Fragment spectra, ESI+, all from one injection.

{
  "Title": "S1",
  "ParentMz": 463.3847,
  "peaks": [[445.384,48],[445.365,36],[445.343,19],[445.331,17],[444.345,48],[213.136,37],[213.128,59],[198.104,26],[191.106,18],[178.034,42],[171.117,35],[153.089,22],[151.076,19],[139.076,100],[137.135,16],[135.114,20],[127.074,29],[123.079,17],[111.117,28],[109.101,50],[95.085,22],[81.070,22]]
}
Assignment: Low-mass fragments fit 171.117 C13H15+, 111.117 C8H15+, 109.101 C8H13+, 95.085 C7H11+, 81.070 C6H9+. Elutes at 11.6 min.

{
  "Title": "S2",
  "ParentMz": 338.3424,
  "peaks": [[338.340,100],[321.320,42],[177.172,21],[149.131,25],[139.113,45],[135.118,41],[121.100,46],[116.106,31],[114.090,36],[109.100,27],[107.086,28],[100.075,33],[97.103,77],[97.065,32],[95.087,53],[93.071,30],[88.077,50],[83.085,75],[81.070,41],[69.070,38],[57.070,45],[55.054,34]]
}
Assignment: Composition C22H44NO+; not identified further. Class: Fatty Acyls. Elutes at 11.8 min.
Peak formulas, by exact mass: 55.054 = C4H7+ | 57.070 = C4H9+ | 69.070 = C5H9+ | 81.070 = C6H9+ | 83.085 = C6H11+ | 93.071 = C7H9+ | 97.065 = C6H9O+ | 100.075 = C5H10NO+ | 107.086 = C8H11+ | 114.090 = C6H12NO+ | 116.106 = C6H14NO+ | 121.100 = C9H13+ | 135.118 = C10H15+ | 139.113 = C9H15O+ | 149.131 = C11H17+ | 338.340 = precursor

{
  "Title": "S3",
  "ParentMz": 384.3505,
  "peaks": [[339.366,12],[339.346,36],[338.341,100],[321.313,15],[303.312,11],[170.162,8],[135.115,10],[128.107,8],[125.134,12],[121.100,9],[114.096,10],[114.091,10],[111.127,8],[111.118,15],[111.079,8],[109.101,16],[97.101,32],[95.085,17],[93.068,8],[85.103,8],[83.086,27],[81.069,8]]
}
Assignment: Low-mass fragments fit 111.118 C8H15+, 109.101 C8H13+, 97.101 C7H13+, 95.085 C7H11+, 83.086 C6H11+, 81.069 C6H9+. Elutes at 11.6 min.

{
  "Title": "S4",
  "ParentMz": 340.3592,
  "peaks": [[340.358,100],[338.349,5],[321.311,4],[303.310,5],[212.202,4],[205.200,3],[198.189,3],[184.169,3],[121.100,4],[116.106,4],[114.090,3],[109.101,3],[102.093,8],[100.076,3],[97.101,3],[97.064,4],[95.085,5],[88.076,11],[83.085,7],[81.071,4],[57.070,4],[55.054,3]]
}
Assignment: Composition C22H46NO+; not identified further. A better scan would help confirm this. Elutes at 11.8 min.

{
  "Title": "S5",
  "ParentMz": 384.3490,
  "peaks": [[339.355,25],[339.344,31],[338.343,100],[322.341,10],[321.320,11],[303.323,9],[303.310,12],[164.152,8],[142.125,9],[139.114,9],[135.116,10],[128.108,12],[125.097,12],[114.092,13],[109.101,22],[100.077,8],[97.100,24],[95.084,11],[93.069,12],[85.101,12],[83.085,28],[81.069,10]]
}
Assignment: Composition C23H46NO3+; not identified further. A better scan would help confirm this. Elutes at 11.8 min.
Peak formulas, by exact mass: 81.069 = C6H9+ | 83.085 = C6H11+ | 85.101 = C6H13+ | 93.069 = C7H9+ | 97.100 = C7H13+ | 109.101 = C8H13+ | 114.092 = C6H12NO+ | 125.097 = C8H13O+ | 128.108 = C7H14NO+ | 135.116 = C10H15+ | 338.343 = C22H44NO+

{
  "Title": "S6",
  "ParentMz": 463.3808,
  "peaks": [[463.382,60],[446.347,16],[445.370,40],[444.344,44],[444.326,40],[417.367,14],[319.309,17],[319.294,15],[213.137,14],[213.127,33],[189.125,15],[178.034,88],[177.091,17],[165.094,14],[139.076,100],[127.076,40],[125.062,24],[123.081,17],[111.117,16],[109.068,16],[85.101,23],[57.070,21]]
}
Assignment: Losses from the precursor: H2O to 445.370. Low-mass fragments fit 127.076 C7H11O2+, 123.081 C8H11O+, 111.117 C8H15+, 85.101 C6H13+, 57.070 C4H9+. Elutes at 11.6 min.

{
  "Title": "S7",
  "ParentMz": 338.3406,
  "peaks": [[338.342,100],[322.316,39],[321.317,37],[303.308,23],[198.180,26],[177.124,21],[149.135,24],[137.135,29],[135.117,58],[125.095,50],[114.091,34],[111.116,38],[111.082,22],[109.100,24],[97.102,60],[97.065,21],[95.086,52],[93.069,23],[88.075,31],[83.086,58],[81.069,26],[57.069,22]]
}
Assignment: Likely formula C22H43NO ([M+H]+, ion C22H44NO+). Class: Fatty Acyls. Elutes at 11.8 min.
Peak formulas, by exact mass: 57.069 = C4H9+ | 81.069 = C6H9+ | 83.086 = C6H11+ | 88.075 = C4H10NO+ | 93.069 = C7H9+ | 95.086 = C7H11+ | 97.065 = C6H9O+ | 97.102 = C7H13+ | 109.100 = C8H13+ | 111.116 = C8H15+ | 114.091 = C6H12NO+ | 135.117 = C10H15+ | 338.342 = precursor

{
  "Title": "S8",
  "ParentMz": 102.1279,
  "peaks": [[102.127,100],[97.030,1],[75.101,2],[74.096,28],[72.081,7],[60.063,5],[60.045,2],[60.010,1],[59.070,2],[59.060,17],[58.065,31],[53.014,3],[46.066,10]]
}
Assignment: Likely Triethylamine, CCN(CC)CC (C6H15N, [M+H]+). Elutes at 11.7 min.
Peak formulas, by exact mass: 46.066 = C2H8N+ | 58.065 = C3H8N+ | 72.081 = C4H10N+ | 74.096 = C4H12N+ | 102.127 = precursor
Possible structures for C6H15N [M+H]+ (probability): Triethylamine, CCN(CC)CC, p=0.82 | none of these, p=0.18

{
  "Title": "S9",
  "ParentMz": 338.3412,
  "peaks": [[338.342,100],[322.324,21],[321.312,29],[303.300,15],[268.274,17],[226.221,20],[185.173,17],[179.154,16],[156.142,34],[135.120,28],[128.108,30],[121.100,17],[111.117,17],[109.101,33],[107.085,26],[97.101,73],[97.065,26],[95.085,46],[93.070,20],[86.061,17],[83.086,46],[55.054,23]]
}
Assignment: Tentatively the lipid FA 22:1 amide (C22H43NO, [M+H]+). Elutes at 11.7 min.
Peak formulas, by exact mass: 55.054 = C4H7+ | 83.086 = C6H11+ | 93.070 = C7H9+ | 95.085 = C7H11+ | 97.065 = C6H9O+ | 97.101 = C7H13+ | 107.085 = C8H11+ | 109.101 = C8H13+ | 111.117 = C8H15+ | 128.108 = C7H14NO+ | 338.342 = precursor

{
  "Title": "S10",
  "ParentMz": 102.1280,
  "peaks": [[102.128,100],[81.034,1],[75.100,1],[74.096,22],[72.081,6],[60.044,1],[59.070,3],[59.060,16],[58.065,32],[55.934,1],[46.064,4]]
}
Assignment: Likely Triethylamine, CCN(CC)CC (C6H15N, [M+H]+). Elutes at 11.5 min.
Peak formulas, by exact mass: 46.064 = C2H8N+ | 58.065 = C3H8N+ | 72.081 = C4H10N+ | 74.096 = C4H12N+ | 102.128 = precursor
Possible structures for C6H15N [M+H]+ (probability): Triethylamine, CCN(CC)CC, p=0.82 | none of these, p=0.18

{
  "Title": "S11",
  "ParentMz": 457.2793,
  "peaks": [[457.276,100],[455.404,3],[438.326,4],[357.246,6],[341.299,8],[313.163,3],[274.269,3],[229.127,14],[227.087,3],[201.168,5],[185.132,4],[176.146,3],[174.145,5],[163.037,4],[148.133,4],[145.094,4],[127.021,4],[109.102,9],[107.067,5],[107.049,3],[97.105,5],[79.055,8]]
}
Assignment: Tentative composition C24H41O8+. A better scan would help confirm this. Elutes at 11.5 min.

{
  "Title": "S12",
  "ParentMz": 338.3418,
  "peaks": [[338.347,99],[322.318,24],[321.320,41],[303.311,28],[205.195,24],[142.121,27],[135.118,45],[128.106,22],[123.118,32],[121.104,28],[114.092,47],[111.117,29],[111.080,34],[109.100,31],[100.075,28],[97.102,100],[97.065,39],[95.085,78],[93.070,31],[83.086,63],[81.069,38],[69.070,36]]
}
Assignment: Candidate ion formulas, none certain: C22H44NO+ (score 0.74, explains 74%). If right, neutral C22H43NO, [M+H]+. Assuming C22H44NO+: peaks explained: 142.121 C8H16NO+, 135.118 C10H15+, 123.118 C9H15+, 114.092 C6H12NO+, 111.117 C8H15+, 111.080 C7H11O+, 100.075 C5H10NO+, 97.102 C7H13+, 97.065 C6H9O+, 95.085 C7H11+, 93.070 C7H9+, 83.086 C6H11+, 81.069 C6H9+, 69.070 C5H9+. Elutes at 11.7 min.

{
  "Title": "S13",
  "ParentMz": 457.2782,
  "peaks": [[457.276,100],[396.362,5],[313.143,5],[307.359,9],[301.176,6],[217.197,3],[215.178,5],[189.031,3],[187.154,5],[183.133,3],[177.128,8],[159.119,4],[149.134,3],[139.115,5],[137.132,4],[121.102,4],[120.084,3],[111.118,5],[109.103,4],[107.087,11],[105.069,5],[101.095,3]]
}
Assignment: Tentative composition C24H41O8+. A better scan would help confirm this. Elutes at 11.8 min.

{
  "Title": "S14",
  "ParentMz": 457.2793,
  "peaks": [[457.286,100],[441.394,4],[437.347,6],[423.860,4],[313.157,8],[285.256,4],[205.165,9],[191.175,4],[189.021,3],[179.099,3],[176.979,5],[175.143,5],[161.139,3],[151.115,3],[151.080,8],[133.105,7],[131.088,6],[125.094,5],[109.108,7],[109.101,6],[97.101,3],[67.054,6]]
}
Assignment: Low-mass fragments fit 161.139 C6H17N4O+, 109.101 C8H13+, 97.101 C7H13+, 67.054 C5H7+. Elutes at 11.7 min.

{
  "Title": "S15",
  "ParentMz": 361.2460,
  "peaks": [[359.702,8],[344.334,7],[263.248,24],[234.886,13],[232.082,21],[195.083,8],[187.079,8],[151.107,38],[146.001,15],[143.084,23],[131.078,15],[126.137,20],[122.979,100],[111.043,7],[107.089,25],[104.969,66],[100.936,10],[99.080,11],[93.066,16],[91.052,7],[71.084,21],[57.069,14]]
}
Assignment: Low-mass fragments fit 151.107 C5H15N2O3+, 71.084 C5H11+. Elutes at 11.7 min.

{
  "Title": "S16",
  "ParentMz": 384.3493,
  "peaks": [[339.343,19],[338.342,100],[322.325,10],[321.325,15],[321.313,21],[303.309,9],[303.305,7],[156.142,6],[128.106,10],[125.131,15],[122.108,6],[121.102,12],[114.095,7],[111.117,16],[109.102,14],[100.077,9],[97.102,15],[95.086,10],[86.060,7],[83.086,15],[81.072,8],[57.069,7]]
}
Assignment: Composition C23H46NO3+; not identified further. A better scan would help confirm this. Elutes at 11.6 min.
Peak formulas, by exact mass: 57.069 = C4H9+ | 83.086 = C6H11+ | 86.060 = C4H8NO+ | 95.086 = C7H11+ | 97.102 = C7H13+ | 111.117 = C8H15+ | 121.102 = C9H13+ | 125.131 = C9H17+ | 128.106 = C7H14NO+ | 303.305 = C22H39+ | 321.313 = C22H41O+ | 338.342 = C22H44NO+

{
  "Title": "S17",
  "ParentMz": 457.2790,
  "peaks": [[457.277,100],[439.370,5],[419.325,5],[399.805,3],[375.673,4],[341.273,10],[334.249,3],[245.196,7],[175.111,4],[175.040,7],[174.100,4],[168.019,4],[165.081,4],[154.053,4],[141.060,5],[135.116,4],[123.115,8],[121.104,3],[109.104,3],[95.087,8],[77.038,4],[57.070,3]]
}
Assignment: Tentative composition C24H41O8+. A better scan would help confirm this. Elutes at 11.8 min.

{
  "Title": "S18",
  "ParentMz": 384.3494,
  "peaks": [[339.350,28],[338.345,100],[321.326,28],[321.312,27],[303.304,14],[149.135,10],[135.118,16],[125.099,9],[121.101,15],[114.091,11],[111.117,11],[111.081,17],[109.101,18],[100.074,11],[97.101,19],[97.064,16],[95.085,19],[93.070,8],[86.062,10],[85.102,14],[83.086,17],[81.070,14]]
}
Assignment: Likely formula C23H45NO3 ([M+H]+, ion C23H46NO3+). Elutes at 11.6 min.

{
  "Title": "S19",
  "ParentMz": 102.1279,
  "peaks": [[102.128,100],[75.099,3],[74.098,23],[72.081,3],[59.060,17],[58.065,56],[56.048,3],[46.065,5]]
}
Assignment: Tentative composition C6H16N+. This spectrum alone may not be enough to confirm it. Elutes at 11.7 min.
Peak formulas, by exact mass: 46.065 = C2H8N+ | 58.065 = C3H8N+ | 72.081 = C4H10N+ | 102.128 = precursor
Possible structures for C6H15N [M+H]+ (probability): Triethylamine, CCN(CC)CC, p=0.52 | none of these, p=0.48

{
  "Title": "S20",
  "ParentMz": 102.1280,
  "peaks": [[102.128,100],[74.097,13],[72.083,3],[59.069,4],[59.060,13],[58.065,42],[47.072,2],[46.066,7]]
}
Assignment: Likely Triethylamine, CCN(CC)CC (C6H15N, [M+H]+). Class: Organonitrogen compounds. Elutes at 11.7 min.
Peak formulas, by exact mass: 46.066 = C2H8N+ | 58.065 = C3H8N+ | 74.097 = C4H12N+ | 102.128 = precursor
Possible structures for C6H15N [M+H]+ (probability): Triethylamine, CCN(CC)CC, p=0.82 | none of these, p=0.18

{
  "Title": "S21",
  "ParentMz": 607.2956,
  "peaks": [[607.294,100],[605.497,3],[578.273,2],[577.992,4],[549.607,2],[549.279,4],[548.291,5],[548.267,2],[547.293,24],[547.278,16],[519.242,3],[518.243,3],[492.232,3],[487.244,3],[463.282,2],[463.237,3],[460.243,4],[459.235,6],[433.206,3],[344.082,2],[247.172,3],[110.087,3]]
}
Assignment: Losses from the precursor: C2H4O2 to 547.278. Elutes at 11.6 min.

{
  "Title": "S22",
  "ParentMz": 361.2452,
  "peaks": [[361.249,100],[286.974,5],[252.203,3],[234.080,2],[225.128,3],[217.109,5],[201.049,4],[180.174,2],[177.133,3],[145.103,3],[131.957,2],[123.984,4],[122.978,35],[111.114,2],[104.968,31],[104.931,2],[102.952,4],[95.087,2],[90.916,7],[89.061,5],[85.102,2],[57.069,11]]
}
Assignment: Low-mass fragments fit 85.102 C6H13+, 57.069 C4H9+. Elutes at 11.7 min.

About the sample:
Species: Dictyotales
Mass spectrometer: UHPLC-ESI-MS qTof
Preparation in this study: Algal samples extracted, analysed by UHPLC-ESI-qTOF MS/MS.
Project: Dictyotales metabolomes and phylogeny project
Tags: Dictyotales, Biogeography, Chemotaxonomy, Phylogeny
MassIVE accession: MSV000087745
